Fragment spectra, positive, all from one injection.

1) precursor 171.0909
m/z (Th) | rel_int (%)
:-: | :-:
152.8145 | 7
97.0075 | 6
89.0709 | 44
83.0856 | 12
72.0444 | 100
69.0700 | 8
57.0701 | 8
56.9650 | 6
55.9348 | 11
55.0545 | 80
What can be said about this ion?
By mass alone: 69.0700 C5H9+, 55.0545 C4H7+. RT = 8.9 min

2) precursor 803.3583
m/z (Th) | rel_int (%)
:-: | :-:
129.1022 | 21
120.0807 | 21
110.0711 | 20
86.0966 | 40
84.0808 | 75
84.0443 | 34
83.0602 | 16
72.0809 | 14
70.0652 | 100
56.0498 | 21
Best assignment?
By mass alone: 129.1022 C6H13N2O+, 120.0807 C8H10N+, 110.0711 C5H8N3+, 86.0966 C5H12N+, 84.0808 C5H10N+, 84.0443 C4H6NO+, 83.0602 C4H7N2+, 72.0809 C4H10N+, 70.0652 C4H8N+, 56.0498 C3H6N+. RT = 9.0 min

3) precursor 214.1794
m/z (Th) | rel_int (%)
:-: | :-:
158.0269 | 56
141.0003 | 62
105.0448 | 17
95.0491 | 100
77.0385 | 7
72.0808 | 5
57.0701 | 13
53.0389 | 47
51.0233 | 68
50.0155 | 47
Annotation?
By mass alone: 72.0808 C4H10N+, 57.0701 C4H9+, 53.0389 C4H5+. RT = 9.1 min

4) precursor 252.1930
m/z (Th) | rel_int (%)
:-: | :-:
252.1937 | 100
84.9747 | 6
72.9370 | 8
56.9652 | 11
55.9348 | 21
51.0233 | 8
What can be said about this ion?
The ion is C13H27NNaO2+. This ion alone may not settle the call. RT = 9.3 min

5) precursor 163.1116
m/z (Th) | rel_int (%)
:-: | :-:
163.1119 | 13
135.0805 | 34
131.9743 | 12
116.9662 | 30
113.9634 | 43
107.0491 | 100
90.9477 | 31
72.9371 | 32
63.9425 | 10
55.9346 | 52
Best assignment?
Tentative composition C11H15O+. Some main peaks are unassigned, so the spectrum may be mixed. RT = 9.3 min

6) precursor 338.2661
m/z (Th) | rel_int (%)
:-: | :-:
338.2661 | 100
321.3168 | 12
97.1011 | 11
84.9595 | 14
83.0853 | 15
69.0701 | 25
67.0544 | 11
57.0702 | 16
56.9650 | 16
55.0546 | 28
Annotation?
By mass alone: 97.1011 C7H13+, 83.0853 C6H11+, 69.0701 C5H9+, 67.0544 C5H7+, 57.0702 C4H9+, 55.0546 C4H7+. RT = 10.8 min

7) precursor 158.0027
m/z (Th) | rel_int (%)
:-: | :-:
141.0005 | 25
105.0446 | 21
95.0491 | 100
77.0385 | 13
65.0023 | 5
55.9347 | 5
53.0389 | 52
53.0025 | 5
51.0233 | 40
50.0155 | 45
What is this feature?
By mass alone: 51.0233 C4H3+. RT = 11.3 min

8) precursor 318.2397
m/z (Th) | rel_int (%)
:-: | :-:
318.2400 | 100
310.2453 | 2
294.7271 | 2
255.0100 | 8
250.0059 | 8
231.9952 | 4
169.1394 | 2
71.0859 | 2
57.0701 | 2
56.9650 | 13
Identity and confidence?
The ion is C18H33NNaO2+. This ion alone may not settle the call. RT = 12.7 min

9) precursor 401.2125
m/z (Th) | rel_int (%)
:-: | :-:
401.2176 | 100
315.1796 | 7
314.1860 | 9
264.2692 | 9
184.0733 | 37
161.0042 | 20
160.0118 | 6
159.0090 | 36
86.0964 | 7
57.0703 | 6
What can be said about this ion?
By mass alone: 86.0964 C5H12N+, 57.0703 C4H9+. RT = 14.3 min

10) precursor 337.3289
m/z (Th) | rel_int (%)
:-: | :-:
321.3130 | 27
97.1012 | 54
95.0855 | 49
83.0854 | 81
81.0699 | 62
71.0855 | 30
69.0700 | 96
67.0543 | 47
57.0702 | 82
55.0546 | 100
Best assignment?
Tentative composition C22H42NO+. What was isolated is the M+1 isotope of that ion. Estimated probability 0.80. RT = 15.0 min

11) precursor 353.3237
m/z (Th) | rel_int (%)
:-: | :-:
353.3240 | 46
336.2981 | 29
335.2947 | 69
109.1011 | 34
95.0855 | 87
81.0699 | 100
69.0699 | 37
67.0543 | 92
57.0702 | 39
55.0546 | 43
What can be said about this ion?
The ion is C22H42NO2+. What was isolated is the M+1 isotope of that ion. Estimated probability 0.97. RT = 15.3 min

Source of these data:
Source: Homo sapiens
Acquired on: Q Exactive
Clinical group: first episode psychosis
Material: plasma
Study: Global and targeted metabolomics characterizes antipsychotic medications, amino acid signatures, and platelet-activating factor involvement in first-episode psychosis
